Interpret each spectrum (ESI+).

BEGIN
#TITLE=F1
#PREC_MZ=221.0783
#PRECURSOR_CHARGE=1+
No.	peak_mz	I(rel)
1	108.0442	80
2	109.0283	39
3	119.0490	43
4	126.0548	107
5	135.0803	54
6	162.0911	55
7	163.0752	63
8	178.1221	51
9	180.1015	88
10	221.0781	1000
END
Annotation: Ion formula C10H14NaO4+; adduct and structure open. This ion alone may not settle the call. RT = 1.4 min

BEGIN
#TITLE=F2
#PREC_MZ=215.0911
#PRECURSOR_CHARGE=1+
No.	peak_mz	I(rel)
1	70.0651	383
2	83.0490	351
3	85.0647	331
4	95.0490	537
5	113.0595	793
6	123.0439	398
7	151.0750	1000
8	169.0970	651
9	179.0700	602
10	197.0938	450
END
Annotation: Neutral losses: 2 H2O to 179.0700, CH2O2 + H2O to 151.0750, C5H8O4 to 83.0490. Small ions: 169.0970 C8H13N2O2+, 123.0439 C7H7O2+, 113.0595 C6H9O2+, 95.0490 C6H7O+, 85.0647 C5H9O+, 83.0490 C5H7O+, 70.0651 C4H8N+. RT = 1.4 min

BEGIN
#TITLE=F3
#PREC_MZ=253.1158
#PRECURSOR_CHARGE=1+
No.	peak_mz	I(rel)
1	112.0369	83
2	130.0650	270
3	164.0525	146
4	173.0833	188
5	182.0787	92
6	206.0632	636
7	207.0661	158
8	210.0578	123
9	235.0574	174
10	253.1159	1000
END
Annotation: Unassigned. RT = 1.4 min

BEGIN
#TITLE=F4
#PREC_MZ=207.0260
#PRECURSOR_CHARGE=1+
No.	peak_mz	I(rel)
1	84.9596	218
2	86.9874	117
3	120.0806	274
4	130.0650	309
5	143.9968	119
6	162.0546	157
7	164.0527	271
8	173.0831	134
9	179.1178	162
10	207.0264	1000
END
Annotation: Unassigned. RT = 1.4 min

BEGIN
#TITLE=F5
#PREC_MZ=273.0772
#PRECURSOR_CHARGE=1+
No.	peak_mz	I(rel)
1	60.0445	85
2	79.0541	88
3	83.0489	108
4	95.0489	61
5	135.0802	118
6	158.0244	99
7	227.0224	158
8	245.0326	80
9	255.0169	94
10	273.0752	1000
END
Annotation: Small ions: 135.0802 C9H11O+, 95.0489 C6H7O+, 83.0489 C5H7O+, 79.0541 C6H7+, 60.0445 C2H6NO+. RT = 1.5 min

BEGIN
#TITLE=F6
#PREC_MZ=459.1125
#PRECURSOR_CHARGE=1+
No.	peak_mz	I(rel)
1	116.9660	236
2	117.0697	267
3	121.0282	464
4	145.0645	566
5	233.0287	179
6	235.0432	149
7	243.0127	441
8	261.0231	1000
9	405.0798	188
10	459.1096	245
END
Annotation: Probably not a sample metabolite as such: calcium adduct ion, CaC14H26N3O10Na+. RT = 1.5 min

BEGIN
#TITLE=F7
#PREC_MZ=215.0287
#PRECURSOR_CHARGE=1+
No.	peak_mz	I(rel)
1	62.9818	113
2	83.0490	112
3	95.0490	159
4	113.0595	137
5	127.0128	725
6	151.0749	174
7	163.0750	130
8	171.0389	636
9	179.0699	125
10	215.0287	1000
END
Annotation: Neutral losses: CO2 to 171.0389. RT = 1.5 min

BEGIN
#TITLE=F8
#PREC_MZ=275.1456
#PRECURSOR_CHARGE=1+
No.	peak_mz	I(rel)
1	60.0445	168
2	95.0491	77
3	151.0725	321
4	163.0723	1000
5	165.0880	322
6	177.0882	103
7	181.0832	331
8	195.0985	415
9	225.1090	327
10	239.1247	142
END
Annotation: Best ion formula, uncertain: C9H19N6O4+. RT = 1.5 min.
Peak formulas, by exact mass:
- m/z 239.1247 C9H15N6O2+ loss of 2 H2O
- m/z 225.1090 C8H13N6O2+ loss of CH6O2
- m/z 195.0985 C7H11N6O+ loss of C2H8O3
- m/z 181.0832 C6H9N6O+ loss of C3H10O3
- m/z 177.0882 C7H9N6+ loss of C2H10O4
- m/z 165.0880 C6H9N6+ loss of C3H10O4
- m/z 163.0723 C6H7N6+ loss of C3H12O4
- m/z 60.0445 C2H6NO+
Possible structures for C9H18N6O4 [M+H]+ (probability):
- COCN(CO)c1nc(N)nc(N(CO)COC)n1 (in silico) (9%)
- COCN(COC)c1nc(N)nc(N(CO)CO)n1 (7%)
- COCNc1nc(NCOC)nc(N(CO)CO)n1 (4%)
- other (80%)

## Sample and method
Species: Alternaria
MS platform: Q Exactive
Time: 3 weeks
Material: fungal culture extract
Extract: ethyl acetate
Method: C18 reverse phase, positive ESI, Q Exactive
Title: Chemical and Genetic Fungal Diversity
MassIVE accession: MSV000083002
